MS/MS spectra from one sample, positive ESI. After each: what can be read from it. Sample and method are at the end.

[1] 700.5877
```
109.101 / 7 "C8H13+"
121.100 / 5
133.103 / 7
135.115 / 4
149.133 / 15 "C11H17+"
161.131 / 4
163.112 / 4 "C11H15O+"
163.149 / 7 "C12H19+"
172.097 / 6 "C8H14NO3+"
175.149 / 5 "C13H19+"
177.127 / 5
177.163 / 4
187.148 / 3
189.163 / 5
191.145 / 4
201.163 / 5 "C15H21+"
203.182 / 5
213.166 / 4
217.195 / 5 "C16H25+"
227.182 / 4
229.197 / 6
231.175 / 4
231.209 / 8
245.189 / 5
252.160 / 6 "C14H22NO3+"
266.174 / 7
280.192 / 4 "C16H26NO3+"
320.219 / 3
323.274 / 39 "C24H35+"
324.275 / 11
341.284 / 49 "C24H37O+"
342.286 / 16
399.395 / 3
416.316 / 100 "C26H42NO3+"
417.317 / 23
697.662 / 3
```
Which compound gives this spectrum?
Tentatively CCCCCCCCCCCCCCCCCC(=O)OC1CCC2(C)C(CCC3C2CCC2(C)C(C(C)CCC(=O)NCC(=O)O)CCC32)C1 or a related isomer (C44H77NO5, [M+H]+). (p = 0.56). Observed at 9.9 min.
Candidates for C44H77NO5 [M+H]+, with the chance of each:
  CCCCCCCCCCCCCCCCCC(=O)OC1CCC2(C)C(CCC3C2CCC2(C)C(C(C)CCC(=O)NCC(=O)O)CCC32)C1 (0.56)
  CCCCCCCCCCCCCCCCCC(=O)OC1CC2C(CCC3CCCCC32C)C2CCC(C(C)CCC(=O)NCC(=O)O)C12C (in silico) (0.03)
  something else (0.41)

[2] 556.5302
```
81.071 / 5
107.084 / 4
109.101 / 9 "C8H13+"
111.116 / 4
121.101 / 5 "C9H13+"
123.117 / 4 "C9H15+"
133.101 / 5 "C10H13+"
135.116 / 10
147.117 / 5 "C11H15+"
223.063 / 4
237.224 / 4
252.269 / 5 "C17H34N+"
253.217 / 7 "C16H29O2+"
254.250 / 13
264.269 / 7 "C18H34N+"
266.286 / 40
267.287 / 12
270.284 / 9
272.259 / 5 "C16H34NO2+"
282.280 / 13 "C18H36NO+"
284.294 / 67 "C18H38NO+"
285.299 / 16
302.305 / 9
308.297 / 6
310.273 / 4
326.306 / 8 "C20H40NO2+"
502.496 / 5
520.510 / 34 "C34H66NO2+ (loss of 2 H2O)"
521.516 / 18
536.508 / 20
537.511 / 12
538.521 / 100 "C34H68NO3+ (loss of H2O)"
539.523 / 38
540.524 / 4
541.526 / 4
556.530 / 6 "C34H70NO4+ precursor"
```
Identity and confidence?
Probably Cer 34:0;O3, C34H69NO4, as [M+H]+. (p = 0.84). Observed at 9.1 min.

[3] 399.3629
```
79.056 / 5
81.071 / 8 "C6H9+"
83.051 / 8
95.086 / 9 "C7H11+"
97.065 / 59 "C6H9O+"
107.085 / 9 "C8H11+"
109.065 / 100 "C7H9O+"
109.100 / 9 "C8H13+"
110.070 / 12
119.088 / 9
119.955 / 7
121.100 / 8
123.081 / 28 "C8H11O+"
123.116 / 13 "C9H15+"
124.086 / 5
135.118 / 7 "C10H15+"
137.130 / 9
145.102 / 10 "C11H13+"
147.117 / 9 "C11H15+"
149.098 / 4
149.132 / 4
159.118 / 9 "C12H15+"
161.132 / 6
163.113 / 8
175.147 / 7
181.085 / 5
191.182 / 5
199.072 / 10
215.180 / 5 "C16H23+"
217.159 / 5 "C15H21O+"
241.196 / 5 "C18H25+"
299.164 / 5
303.305 / 5 "C22H39+ (loss of C6H8O)"
381.351 / 12 "C28H45+ (loss of H2O)"
382.357 / 5
399.363 / 68 "C28H47O+ precursor"
```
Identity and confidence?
[M+H]+ of C28H46O; best candidate, uncertain: campest-4-en-3-one, CC(C)C(C)CCC(C)C1CCC2C3CCC4=CC(=O)CCC4(C)C3CCC12C. (p = 0.67). Observed at 9.3 min.
Candidates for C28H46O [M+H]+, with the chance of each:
  campest-4-en-3-one, CC(C)C(C)CCC(C)C1CCC2C3CCC4=CC(=O)CCC4(C)C3CCC12C (0.67)
  CCC(C)CCCC(C)C1CCC2C3CCC4=CC(=O)CCC4(C)C3CCC12C (0.03)
  something else (0.30)

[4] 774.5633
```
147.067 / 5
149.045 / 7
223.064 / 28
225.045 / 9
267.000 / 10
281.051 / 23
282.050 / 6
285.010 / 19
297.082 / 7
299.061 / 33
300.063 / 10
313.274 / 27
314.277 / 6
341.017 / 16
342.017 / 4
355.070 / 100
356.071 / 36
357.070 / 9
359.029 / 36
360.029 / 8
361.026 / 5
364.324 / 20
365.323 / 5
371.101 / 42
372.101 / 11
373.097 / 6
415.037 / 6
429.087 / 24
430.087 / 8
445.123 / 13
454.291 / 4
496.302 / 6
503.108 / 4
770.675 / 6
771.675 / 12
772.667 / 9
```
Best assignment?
Small ions: 149.045 C5H9O5+, 147.067 C7H7N4+. Observed at 8.8 min.

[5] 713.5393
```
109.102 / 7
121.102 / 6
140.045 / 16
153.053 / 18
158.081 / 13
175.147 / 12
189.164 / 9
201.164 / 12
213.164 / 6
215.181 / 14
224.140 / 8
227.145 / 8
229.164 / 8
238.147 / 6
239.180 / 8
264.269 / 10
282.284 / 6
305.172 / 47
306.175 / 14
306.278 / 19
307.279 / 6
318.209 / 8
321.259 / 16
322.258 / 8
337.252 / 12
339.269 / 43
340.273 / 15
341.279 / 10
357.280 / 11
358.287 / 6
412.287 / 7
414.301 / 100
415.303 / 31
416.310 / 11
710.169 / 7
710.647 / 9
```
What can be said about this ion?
Small ions: 109.102 C8H13+. Observed at 8.5 min.

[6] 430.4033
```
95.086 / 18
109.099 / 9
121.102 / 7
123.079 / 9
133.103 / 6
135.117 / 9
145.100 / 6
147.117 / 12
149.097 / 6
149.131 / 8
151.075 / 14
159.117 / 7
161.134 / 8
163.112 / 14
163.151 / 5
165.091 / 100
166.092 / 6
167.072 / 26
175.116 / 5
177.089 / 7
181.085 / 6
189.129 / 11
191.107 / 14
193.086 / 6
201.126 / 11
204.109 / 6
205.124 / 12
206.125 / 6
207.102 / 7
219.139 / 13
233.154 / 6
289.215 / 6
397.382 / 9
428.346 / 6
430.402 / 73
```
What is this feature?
Small ions: 163.112 C11H15O+, 159.117 C12H15+, 149.097 C10H13O+, 147.117 C11H15+, 135.117 C10H15+, 95.086 C7H11+. Observed at 9.6 min.

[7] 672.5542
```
76.040 / 6 "C2H6NO2+"
95.085 / 5 "C7H11+"
121.101 / 7 "C9H13+"
133.101 / 6 "C10H13+"
135.116 / 12 "C10H15+"
145.102 / 6 "C11H13+"
147.117 / 8 "C11H15+"
149.132 / 14 "C11H17+"
158.079 / 7
159.119 / 6
161.133 / 11 "C12H17+"
163.148 / 6 "C12H19+"
177.128 / 7 "C12H17O+"
189.162 / 8
191.143 / 6 "C13H19O+"
201.166 / 5
203.179 / 12 "C15H23+"
213.163 / 12 "C16H21+"
215.179 / 11 "C16H23+"
217.196 / 5 "C16H25+"
219.174 / 6 "C15H23O+"
241.197 / 5
245.155 / 6 "C16H21O2+"
252.160 / 6 "C14H22NO3+"
279.232 / 14 "C18H31O2+"
309.257 / 13 "C23H33+"
323.276 / 46
324.281 / 12
337.255 / 8
341.285 / 66 "C24H37O+"
342.290 / 14
355.264 / 42 "C24H35O2+"
356.267 / 12
357.279 / 16 "C24H37O2+"
416.316 / 100 "C26H42NO3+"
417.318 / 23
```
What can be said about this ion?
Tentatively CCCCCCCCCCCCCCCC(=O)OC1CCC2(C)C(CCC3C2CCC2(C)C(C(C)CCC(=O)NCC(=O)O)CCC32)C1 or a related isomer (C42H73NO5, [M+H]+). (p = 0.63). Observed at 8.4 min.
Candidates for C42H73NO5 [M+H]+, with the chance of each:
  CCCCCCCCCCCCCCCC(=O)OC1CCC2(C)C(CCC3C2CCC2(C)C(C(C)CCC(=O)NCC(=O)O)CCC32)C1 (0.63)
  CCCCCCCCCCCCCCCC(=O)OC1CC2C(CCC3CCCCC32C)C2CCC(C(C)CCC(=O)NCC(=O)O)C12C (in silico) (0.03)
  something else (0.34)

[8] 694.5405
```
135.119 / 15
137.132 / 7 "C10H17+"
145.100 / 8
147.116 / 15 "C11H15+"
149.130 / 8
158.080 / 16
159.119 / 8
161.132 / 24 "C12H17+"
175.109 / 7
175.147 / 15
177.126 / 14
189.162 / 16
190.899 / 8
191.140 / 7
201.165 / 30 "C15H21+"
211.148 / 7 "C16H19+"
215.180 / 15 "C16H23+"
225.163 / 8
241.193 / 9
243.213 / 9
252.160 / 8 "C14H22NO3+"
257.189 / 9 "C18H25O+"
259.200 / 8
278.174 / 7
283.208 / 7
321.259 / 33 "C24H33+"
322.263 / 7
334.244 / 8
339.269 / 66 "C24H35O+"
340.274 / 25
414.302 / 100 "C26H40NO3+"
415.306 / 23
416.310 / 7
552.540 / 25
553.540 / 11
691.499 / 8
```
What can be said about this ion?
Tentatively CCCCCC=CCC=CCCCCCCCC(=O)OC1CCC2(C)C(CCC3C2CC(O)C2(C)C(C(C)CCC(=O)NCC(=O)O)CCC32)C1 or a related isomer (C44H73NO6, [M+H-H2O]+). (p = 0.54). Observed at 9.0 min.
Candidates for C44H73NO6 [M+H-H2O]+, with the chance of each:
  CCCCCC=CCC=CCCCCCCCC(=O)OC1CCC2(C)C(CCC3C2CC(O)C2(C)C(C(C)CCC(=O)NCC(=O)O)CCC32)C1 (0.54)
  something else (0.46)

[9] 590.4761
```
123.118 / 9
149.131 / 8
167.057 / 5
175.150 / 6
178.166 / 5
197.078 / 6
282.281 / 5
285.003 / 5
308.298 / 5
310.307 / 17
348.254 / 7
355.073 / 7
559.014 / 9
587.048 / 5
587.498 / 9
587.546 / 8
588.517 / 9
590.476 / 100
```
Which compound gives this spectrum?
Ion formula C34H65NNaO5+; adduct and structure open. This ion alone may not settle the call. Observed at 9.6 min.

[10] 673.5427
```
95.086 / 6 "C7H11+"
109.103 / 6
121.102 / 8 "C9H13+"
135.118 / 11 "C10H15+"
147.116 / 8
149.134 / 15
150.135 / 6
156.139 / 8
158.080 / 7
161.133 / 6 "C12H17+"
163.149 / 11 "C12H19+"
187.149 / 5 "C14H19+"
194.999 / 6
200.163 / 6
201.165 / 6
203.180 / 6 "C15H23+"
215.176 / 7
227.139 / 6
245.154 / 15 "C16H21O2+"
280.195 / 6
309.258 / 45 "C23H33+"
323.274 / 31 "C24H35+"
324.276 / 9
337.251 / 30
341.284 / 24 "C24H37O+"
342.287 / 16
355.264 / 100 "C24H35O2+"
356.268 / 29
357.280 / 19 "C24H37O2+"
358.280 / 8
371.258 / 17 "C24H35O3+"
372.269 / 7
373.275 / 8 "C24H37O3+"
416.315 / 82
417.319 / 22
671.475 / 8
```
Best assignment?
Tentatively CCCCCCCCC=CCCCCCCCC(=O)OC1CCC2(C)C(C1)CC(O)C1C2CC(O)C2(C)C(C(C)CCC(=O)O)CCC12 or a related isomer (C42H72O6, [M+H]+). This scan alone may not settle the call. (p = 0.61). Observed at 8.2 min.

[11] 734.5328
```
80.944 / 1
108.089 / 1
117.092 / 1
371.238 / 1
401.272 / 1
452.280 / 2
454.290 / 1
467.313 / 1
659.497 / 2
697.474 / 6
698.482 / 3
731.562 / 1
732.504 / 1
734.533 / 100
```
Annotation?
Ion formula probably C44H73NNaO6+. This scan alone may not settle the call. Observed at 9.1 min.

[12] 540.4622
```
76.040 / 6 "C2H6NO2+"
81.070 / 3
107.086 / 3
109.104 / 4
133.099 / 3
135.117 / 7 "C10H15+"
137.135 / 4
223.068 / 4
237.221 / 7 "C16H29O+"
251.009 / 4
252.001 / 4
262.253 / 4
263.251 / 3
270.277 / 3
281.296 / 10
282.280 / 100 "C18H36NO+"
283.283 / 20
284.295 / 4 "C18H38NO+"
285.009 / 4
299.305 / 20
300.309 / 5
312.254 / 9 "C18H34NO3+"
312.291 / 3
464.270 / 4
```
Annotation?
Ion formula probably C32H62NO5+. (p = 0.54). Observed at 9.1 min.

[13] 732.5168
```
121.102 / 2
128.077 / 2
251.052 / 3 "C5H16O9P+"
253.192 / 2
338.307 / 62 "C21H40NO2+"
339.270 / 4
339.309 / 14
347.183 / 2
357.278 / 26 "C24H37O2+"
358.284 / 4
359.296 / 9
413.197 / 6
429.197 / 3
431.216 / 3
433.216 / 3
674.500 / 2
729.446 / 6
730.543 / 4
730.677 / 4
732.516 / 100 "C39H75NO9P+ precursor"
```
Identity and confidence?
A weak lead: PS 33:0, C39H76NO10P, [M+H-H2O]+. This scan alone may not settle the call. (p = 0.68). Observed at 8.6 min.

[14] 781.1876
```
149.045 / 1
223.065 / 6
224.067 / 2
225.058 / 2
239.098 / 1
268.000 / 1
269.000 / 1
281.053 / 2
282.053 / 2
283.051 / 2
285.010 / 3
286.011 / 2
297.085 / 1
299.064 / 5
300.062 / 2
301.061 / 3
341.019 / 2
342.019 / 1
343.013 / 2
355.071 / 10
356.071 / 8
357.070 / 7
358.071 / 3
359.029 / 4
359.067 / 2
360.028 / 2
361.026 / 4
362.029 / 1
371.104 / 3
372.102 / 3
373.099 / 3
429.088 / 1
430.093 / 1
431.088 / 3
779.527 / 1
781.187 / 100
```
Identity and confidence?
Small ions: 149.045 C5H9O5+. Observed at 8.8 min.

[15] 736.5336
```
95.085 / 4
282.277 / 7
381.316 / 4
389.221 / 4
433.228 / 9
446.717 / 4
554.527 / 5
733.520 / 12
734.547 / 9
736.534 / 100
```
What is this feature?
Ion formula C40H75NNaO9+; adduct and structure open. This ion alone may not settle the call. Observed at 8.2 min.

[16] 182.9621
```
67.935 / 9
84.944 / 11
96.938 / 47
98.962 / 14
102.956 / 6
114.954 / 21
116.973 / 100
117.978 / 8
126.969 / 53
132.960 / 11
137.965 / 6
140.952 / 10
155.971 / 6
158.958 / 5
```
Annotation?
Reads as inorganic or metal-containing ion. (p = 0.80). Observed at 10.0 min.
